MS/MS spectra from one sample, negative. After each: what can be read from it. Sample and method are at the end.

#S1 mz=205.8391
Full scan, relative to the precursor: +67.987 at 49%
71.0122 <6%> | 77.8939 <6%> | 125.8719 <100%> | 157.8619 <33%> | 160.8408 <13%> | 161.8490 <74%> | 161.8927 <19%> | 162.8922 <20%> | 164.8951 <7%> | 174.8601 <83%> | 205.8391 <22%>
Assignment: Reads as inorganic or metal-containing ion. (p = 0.80). Retention 38.2 min. Collision energy 21.5.

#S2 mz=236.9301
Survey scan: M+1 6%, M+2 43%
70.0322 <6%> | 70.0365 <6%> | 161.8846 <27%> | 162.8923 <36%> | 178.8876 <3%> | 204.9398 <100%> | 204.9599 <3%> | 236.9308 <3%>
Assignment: Reads as inorganic or metal-containing ion. (p = 0.80). Retention 38.2 min. Collision energy 21.5.

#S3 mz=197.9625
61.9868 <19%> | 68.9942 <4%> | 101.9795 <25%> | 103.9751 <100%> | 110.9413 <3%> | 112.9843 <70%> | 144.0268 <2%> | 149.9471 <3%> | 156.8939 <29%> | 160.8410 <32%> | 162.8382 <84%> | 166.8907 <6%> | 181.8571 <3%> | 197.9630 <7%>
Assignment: Reads as inorganic or metal-containing ion. (p = 0.80) The spectrum may be mixed. Retention 38.2 min. Collision energy 21.5.

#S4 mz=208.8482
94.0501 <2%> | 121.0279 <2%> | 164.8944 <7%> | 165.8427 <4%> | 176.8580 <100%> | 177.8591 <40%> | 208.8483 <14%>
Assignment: Reads as inorganic or metal-containing ion. (p = 0.80). Retention 38.2 min. Collision energy 21.5.

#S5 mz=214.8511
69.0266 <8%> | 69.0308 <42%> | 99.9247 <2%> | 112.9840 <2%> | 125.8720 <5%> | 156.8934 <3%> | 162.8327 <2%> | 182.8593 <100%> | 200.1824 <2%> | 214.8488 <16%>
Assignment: Reads as inorganic or metal-containing ion. This scan alone may not settle the call. (p = 0.78) The spectrum may be mixed. Retention 38.2 min. Collision energy 21.5.

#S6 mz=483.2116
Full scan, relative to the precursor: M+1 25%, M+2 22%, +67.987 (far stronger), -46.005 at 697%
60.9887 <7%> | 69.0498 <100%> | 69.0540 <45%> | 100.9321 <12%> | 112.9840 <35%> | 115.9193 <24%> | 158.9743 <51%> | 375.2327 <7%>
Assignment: Best ion formula, uncertain: C24H30F3N2O5-. This ion alone may not settle the call. Much of the strong signal is not assigned to this ion. Retention 38.2 min. Collision energy 21.5.

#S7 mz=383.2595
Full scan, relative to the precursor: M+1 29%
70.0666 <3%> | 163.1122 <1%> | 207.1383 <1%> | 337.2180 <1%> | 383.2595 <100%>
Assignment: Likely formula C25H36O3 ([M-H]-, ion C25H35O3-). (p = 0.96). Retention 38.2 min. Collision energy 21.5.
Annotated peaks: 163.1122 C11H15O-; 207.1383 C13H19O2-; 337.2180 C23H29O2- loss of C2H6O; 383.2595 C25H35O3- precursor

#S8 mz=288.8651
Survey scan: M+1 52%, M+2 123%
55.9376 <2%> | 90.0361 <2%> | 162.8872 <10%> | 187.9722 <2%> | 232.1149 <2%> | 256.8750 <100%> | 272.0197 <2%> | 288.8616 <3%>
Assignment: Reads as inorganic or metal-containing ion. (p = 0.65). Retention 38.2 min. Collision energy 21.5.

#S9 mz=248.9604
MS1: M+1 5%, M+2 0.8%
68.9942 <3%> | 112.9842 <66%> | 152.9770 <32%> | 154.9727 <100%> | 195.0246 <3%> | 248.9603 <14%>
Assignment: Reads as inorganic or metal-containing ion. (p = 0.80). Retention 38.3 min. Collision energy 21.5.

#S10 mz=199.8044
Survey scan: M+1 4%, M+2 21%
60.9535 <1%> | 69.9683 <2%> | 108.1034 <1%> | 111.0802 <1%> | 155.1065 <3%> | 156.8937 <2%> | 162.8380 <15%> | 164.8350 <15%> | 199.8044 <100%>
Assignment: Reads as inorganic or metal-containing ion. This scan alone may not settle the call. (p = 0.78). Retention 38.3 min. Collision energy 21.5.

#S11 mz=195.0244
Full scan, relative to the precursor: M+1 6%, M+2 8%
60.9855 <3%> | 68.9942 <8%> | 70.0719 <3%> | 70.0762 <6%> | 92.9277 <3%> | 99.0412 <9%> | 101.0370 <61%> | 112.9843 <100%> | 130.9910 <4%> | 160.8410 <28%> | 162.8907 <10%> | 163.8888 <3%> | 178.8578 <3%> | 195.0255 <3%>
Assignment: Reads as inorganic or metal-containing ion. (p = 0.80). Retention 38.3 min. Collision energy 21.5.

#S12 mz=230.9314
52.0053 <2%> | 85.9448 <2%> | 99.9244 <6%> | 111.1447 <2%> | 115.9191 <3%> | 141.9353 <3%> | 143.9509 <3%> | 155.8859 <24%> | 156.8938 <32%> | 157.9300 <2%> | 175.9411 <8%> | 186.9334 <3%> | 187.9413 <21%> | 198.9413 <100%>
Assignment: Reads as inorganic or metal-containing ion. (p = 0.80). Retention 38.3 min. Collision energy 21.5.

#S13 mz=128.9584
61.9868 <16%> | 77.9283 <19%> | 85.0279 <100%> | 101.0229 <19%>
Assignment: Reads as inorganic or metal-containing ion. This scan alone may not settle the call. (p = 0.78) The spectrum may be mixed. Retention 38.3 min. Collision energy 21.5.

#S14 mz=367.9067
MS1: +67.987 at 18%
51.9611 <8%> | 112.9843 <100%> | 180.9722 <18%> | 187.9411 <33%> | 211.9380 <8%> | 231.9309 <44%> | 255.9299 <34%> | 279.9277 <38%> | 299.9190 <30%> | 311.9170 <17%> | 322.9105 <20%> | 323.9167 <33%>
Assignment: Reads as inorganic or metal-containing ion. (p = 0.80). Retention 38.3 min. Collision energy 21.5.

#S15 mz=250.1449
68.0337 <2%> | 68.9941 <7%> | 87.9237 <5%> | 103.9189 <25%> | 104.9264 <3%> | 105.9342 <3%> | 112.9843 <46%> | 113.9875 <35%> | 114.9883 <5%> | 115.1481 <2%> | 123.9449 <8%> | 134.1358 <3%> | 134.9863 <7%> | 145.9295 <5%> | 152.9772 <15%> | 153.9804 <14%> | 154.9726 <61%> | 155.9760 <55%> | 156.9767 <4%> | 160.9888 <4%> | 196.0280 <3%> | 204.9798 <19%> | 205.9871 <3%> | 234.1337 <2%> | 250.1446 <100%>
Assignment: Reads as inorganic or metal-containing ion. (p = 0.80) The spectrum may be mixed. Retention 38.3 min. Collision energy 21.5.

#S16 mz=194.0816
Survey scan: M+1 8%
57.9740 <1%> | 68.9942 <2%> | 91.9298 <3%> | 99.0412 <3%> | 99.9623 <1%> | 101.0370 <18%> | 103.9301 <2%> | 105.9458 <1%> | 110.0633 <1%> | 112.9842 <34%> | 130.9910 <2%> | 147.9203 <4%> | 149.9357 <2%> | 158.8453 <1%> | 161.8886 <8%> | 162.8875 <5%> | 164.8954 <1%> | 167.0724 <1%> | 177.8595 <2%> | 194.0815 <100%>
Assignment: Reads as inorganic or metal-containing ion. This scan alone may not settle the call. (p = 0.78). Retention 38.3 min. Collision energy 21.5.

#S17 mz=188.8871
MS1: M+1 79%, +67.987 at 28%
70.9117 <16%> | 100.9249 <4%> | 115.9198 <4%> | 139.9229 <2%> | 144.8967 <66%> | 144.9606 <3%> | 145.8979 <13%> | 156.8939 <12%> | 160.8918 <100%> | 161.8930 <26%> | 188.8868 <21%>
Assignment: Reads as inorganic or metal-containing ion. (p = 0.80). Retention 38.3 min. Collision energy 21.5.

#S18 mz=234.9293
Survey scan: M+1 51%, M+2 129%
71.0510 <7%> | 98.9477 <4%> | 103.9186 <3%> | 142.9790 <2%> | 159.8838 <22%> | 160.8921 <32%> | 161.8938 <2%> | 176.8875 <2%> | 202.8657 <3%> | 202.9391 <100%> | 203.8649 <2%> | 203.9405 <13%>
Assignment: Reads as inorganic or metal-containing ion. (p = 0.80). Retention 38.3 min. Collision energy 21.5.

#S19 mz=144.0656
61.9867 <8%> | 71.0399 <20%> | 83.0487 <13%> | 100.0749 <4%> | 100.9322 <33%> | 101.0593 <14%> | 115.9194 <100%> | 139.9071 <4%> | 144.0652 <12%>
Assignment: Reads as inorganic or metal-containing ion. (p = 0.80). Retention 38.4 min. Collision energy 21.5.

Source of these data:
Organism or sample type: Solanum lycopersicum
Mass spectrometer: Thermo Q Exactive Plus Orbitrap
Run details: material: roots; strain: Moneymaker; extract: isopropanol/chloroform/methanol lipid extraction; method: C30 reversed phase, negative mode; treatment: control (no waterlogging); chromatography: Reversed phase; Thermo Accucore C30 (150 x 2.1mm,2.6um)
Title: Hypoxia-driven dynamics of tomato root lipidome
